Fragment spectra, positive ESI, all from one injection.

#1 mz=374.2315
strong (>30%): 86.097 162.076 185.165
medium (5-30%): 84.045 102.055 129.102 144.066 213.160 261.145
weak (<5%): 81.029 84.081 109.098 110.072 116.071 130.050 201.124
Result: Low-mass fragments fit 162.076 C6H12NO4+, 144.066 C6H10NO3+, 129.102 C6H13N2O+, 102.055 C4H8NO2+, 86.097 C5H12N+, 84.045 C4H6NO+. Commonly read as 86.097 (leucine or isoleucine immonium), though other structures fit. Retention time: 1.9 min.

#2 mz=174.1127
strong (>30%): 86.096 [C5H12N+ loss of C3H4O3] 128.107 [C7H14NO+ loss of CH2O2]
medium (5-30%): 132.102 [C6H14NO2+ loss of C2H2O]
Result: Tentatively N-acetyl-l-leucine, CC(=O)NC(CC(C)C)C(=O)O or a related isomer (C8H15NO3, [M+H]+). Class: Carboxylic acids and derivatives. Retention time: 1.9 min.
Structure candidates for C8H15NO3 [M+H]+, most likely first: 63% N-acetyl-l-leucine, CC(=O)NC(CC(C)C)C(=O)O; 6% N-Acetyl-allo-isoleucine, CCC(C)C(NC(C)=O)C(=O)O; 6% N-acetyl-d-norleucine, CCCCC(NC(C)=O)C(=O)O; 25% other

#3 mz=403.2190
strong (>30%): 86.097 [C5H12N+] 129.102 [C6H13N2O+] 304.156 403.221 [C17H31N4O7+ precursor]
medium (5-30%): 84.045 [C4H6NO+] 127.087 [C6H11N2O+] 132.102 [C6H14NO2+] 143.118 [C7H15N2O+] 145.061 [C5H9N2O3+] 155.082 [C7H11N2O2+] 157.098 [C7H13N2O2+] 162.076 [C6H12NO4+] 173.056 [C6H9N2O4+] 189.124 [C8H17N2O3+] 196.145 [C10H18N3O+] 197.128 [C10H17N2O2+] 199.181 [C11H23N2O+] 215.103 [C9H15N2O4+] 229.119 [C10H17N2O4+] 240.135 [C11H18N3O3+] 247.110 286.140 [C12H20N3O5+]
Result: Ion formula probably C17H31N4O7+. Retention time: 1.8 min.

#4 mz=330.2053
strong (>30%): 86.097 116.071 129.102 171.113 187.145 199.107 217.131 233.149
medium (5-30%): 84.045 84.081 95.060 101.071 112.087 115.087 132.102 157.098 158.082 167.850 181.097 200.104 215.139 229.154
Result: Low-mass fragments fit 158.082 C7H12NO3+, 132.102 C6H14NO2+, 129.102 C6H13N2O+, 116.071 C5H10NO2+, 115.087 C5H11N2O+, 112.087 C5H10N3+, 101.071 C4H9N2O+, 95.060 C5H7N2+, 86.097 C5H12N+, 84.081 C5H10N+, 84.045 C4H6NO+. Commonly read as 86.097 (leucine or isoleucine immonium), 84.081 (lysine or pipecolate immonium), though other structures fit. Retention time: 1.8 min.

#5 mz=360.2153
strong (>30%): 86.097 [C5H12N+] 132.102 [C6H14NO2+] 183.113 [C9H15N2O2+] 201.124 [C9H17N2O3+]
medium (5-30%): 84.045 [C4H6NO+] 102.055 [C4H8NO2+] 110.072 [C5H8N3+] 138.091 [C8H12NO+] 143.118 [C7H15N2O+] 156.102 [C8H14NO2+] 163.076 [C10H11O2+] 172.061 [C7H10NO4+] 184.116 189.123 [C8H17N2O3+] 211.108 [C10H15N2O3+] 229.118 [C10H17N2O4+] 231.171 [C11H23N2O3+]
weak (<5%): 83.061 118.086 [C5H12NO2+] 155.118 [C8H15N2O+] 193.062 [C9H9N2O3+] 215.139
Result: Tentatively Glu-Val-Leu, CC(C)CC(NC(=O)C(NC(=O)C(N)CCC(=O)O)C(C)C)C(=O)O or a related isomer (C16H29N3O6, [M+H]+). Retention time: 1.9 min.
Structure candidates for C16H29N3O6 [M+H]+, most likely first: 36% Glu-Val-Leu, CC(C)CC(NC(=O)C(NC(=O)C(N)CCC(=O)O)C(C)C)C(=O)O; 5% Glu-Val-Ile, CCC(C)C(NC(=O)C(NC(=O)C(N)CCC(=O)O)C(C)C)C(=O)O; 59% other

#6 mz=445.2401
strong (>30%): 332.157 [C12H22N5O6+] 445.242 [C18H33N6O7+ precursor]
medium (5-30%): 86.097 [C5H12N+] 88.040 [C3H6NO2+] 112.087 [C5H10N3+] 115.087 [C5H11N2O+] 116.071 [C5H10NO2+] 129.102 [C6H13N2O+] 130.050 [C5H8NO3+] 140.082 [C6H10N3O+] 158.045 158.093 [C6H12N3O2+] 175.119 [C6H15N4O2+] 185.093 [C8H13N2O3+] 217.119 [C9H17N2O4+] 229.155 [C11H21N2O3+] 245.114 [C10H17N2O5+] 271.177 [C12H23N4O3+] 288.203 [C12H26N5O3+] 314.146 [C12H20N5O5+]
weak (<5%): 201.087 [C8H13N2O4+] 203.105
Result: Ion formula probably C18H33N6O7+. The call may need more than this one scan. Retention time: 1.8 min.

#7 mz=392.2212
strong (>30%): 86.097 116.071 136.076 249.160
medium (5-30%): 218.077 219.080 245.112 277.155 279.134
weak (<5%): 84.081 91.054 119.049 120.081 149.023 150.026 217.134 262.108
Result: Low-mass fragments fit 136.076 C8H10NO+, 116.071 C5H10NO2+, 86.097 C5H12N+. Commonly read as 136.076 (tyrosine immonium), 86.097 (leucine or isoleucine immonium), though other structures fit. Formula candidates: C17H34N3O5S+, score 0.23. Retention time: 1.9 min.

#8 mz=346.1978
strong (>30%): 86.097 [C5H12N+] 187.108 [C8H15N2O3+] 201.124 [C9H17N2O3+]
medium (5-30%): 88.039 [C3H6NO2+] 132.102 [C6H14NO2+] 141.102 [C7H13N2O+] 142.086 [C7H12NO2+] 144.066 [C6H10NO3+] 156.102 [C8H14NO2+] 157.134 [C8H17N2O+] 162.076 [C6H12NO4+] 183.113 [C9H15N2O2+] 189.124 [C8H17N2O3+] 215.103 [C9H15N2O4+] 229.119 [C10H17N2O4+] 247.129 [C10H19N2O5+ loss of C5H9NO]
weak (<5%): 118.086 [C5H12NO2+] 127.087 [C6H11N2O+] 143.118 [C7H15N2O+] 185.129 [C9H17N2O2+] 215.138 [C10H19N2O3+] 233.114 [C9H17N2O5+]
Result: Tentatively Asp-Leu-Val, CC(C)CC(NC(=O)C(N)CC(=O)O)C(=O)NC(C(=O)O)C(C)C or a related isomer (C15H27N3O6, [M+H]+). Retention time: 1.9 min.
Structure candidates for C15H27N3O6 [M+H]+, most likely first: 8% Asp-Leu-Val, CC(C)CC(NC(=O)C(N)CC(=O)O)C(=O)NC(C(=O)O)C(C)C; 7% Asp-Ile-Val, CCC(C)C(NC(=O)C(N)CC(=O)O)C(=O)NC(C(=O)O)C(C)C; 85% other

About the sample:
Species: Bacillus subtilis
Acquired on: Q Exactive
Title: Bacillus-Fungus interaction IV
Keywords: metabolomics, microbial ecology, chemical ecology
